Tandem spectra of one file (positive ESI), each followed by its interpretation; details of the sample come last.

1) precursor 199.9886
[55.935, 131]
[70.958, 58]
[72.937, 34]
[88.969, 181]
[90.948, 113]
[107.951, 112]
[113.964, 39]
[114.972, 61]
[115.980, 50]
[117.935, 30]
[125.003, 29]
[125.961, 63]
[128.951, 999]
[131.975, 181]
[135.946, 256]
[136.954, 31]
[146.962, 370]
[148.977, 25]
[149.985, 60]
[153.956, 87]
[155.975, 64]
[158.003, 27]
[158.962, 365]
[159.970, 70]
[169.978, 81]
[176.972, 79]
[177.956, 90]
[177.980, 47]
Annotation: Reads as inorganic or metal-containing ion. Estimated probability 0.80. RT 671 s.

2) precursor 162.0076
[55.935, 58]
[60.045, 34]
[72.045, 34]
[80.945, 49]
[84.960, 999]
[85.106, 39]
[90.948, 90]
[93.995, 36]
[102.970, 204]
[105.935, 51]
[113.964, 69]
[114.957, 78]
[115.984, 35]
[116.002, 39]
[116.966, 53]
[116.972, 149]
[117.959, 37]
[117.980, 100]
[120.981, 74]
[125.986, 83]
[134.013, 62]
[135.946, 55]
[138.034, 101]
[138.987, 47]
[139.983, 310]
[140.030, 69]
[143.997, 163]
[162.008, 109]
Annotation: Reads as inorganic or metal-containing ion. Estimated probability 0.80. RT 671 s.

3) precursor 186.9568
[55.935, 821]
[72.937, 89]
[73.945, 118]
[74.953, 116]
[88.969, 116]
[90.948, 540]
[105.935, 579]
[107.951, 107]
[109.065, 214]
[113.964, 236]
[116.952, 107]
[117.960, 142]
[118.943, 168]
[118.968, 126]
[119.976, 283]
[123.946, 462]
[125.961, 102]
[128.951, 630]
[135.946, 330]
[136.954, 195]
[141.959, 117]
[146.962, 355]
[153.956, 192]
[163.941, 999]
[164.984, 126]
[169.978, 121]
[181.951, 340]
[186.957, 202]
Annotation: Reads as inorganic or metal-containing ion. Estimated probability 0.80. RT 672 s.

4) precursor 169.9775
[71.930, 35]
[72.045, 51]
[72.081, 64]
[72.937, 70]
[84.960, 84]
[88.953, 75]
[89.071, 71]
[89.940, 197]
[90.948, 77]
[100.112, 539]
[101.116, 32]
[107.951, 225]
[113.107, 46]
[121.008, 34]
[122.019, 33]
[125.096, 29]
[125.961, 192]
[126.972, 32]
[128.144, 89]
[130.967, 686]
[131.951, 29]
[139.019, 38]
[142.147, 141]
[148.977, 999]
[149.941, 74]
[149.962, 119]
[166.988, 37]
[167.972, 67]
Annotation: Reads as iron adduct ion (FeC4H6N2O2+). Estimated probability 0.97. RT 675 s.

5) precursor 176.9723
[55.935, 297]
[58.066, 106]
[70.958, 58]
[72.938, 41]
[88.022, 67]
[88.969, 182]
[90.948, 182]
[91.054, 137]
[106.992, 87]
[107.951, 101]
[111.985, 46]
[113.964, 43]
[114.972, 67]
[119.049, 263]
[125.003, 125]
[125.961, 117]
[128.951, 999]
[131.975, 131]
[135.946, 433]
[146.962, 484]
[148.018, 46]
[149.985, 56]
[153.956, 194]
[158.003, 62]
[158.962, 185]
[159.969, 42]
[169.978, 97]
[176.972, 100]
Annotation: Reads as inorganic or metal-containing ion. Estimated probability 0.80. RT 677 s.

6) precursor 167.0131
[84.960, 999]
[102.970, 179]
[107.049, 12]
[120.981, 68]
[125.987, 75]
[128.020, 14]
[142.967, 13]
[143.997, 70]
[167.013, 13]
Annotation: Reads as inorganic or metal-containing ion. Estimated probability 0.80. RT 679 s.

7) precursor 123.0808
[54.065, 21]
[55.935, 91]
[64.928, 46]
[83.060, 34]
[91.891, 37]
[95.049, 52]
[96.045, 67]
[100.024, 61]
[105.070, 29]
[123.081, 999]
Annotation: C8H11O+; most likely C8H10O as [M+H]+. No structure assigned. RT 679 s.

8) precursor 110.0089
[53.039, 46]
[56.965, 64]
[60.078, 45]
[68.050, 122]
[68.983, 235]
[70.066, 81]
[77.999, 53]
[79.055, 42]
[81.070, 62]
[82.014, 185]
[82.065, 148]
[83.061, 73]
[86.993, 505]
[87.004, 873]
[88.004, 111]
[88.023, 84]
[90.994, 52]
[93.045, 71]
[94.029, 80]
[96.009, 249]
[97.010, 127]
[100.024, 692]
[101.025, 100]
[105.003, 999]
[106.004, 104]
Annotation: Reads as magnesium adduct ion (MgC3H4NO2+). Estimated probability 0.96. RT 680 s.

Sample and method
Mass spectrometer: Q Exactive
Run type: blank
Data set: Nicotine Feeding Response Metabolomics
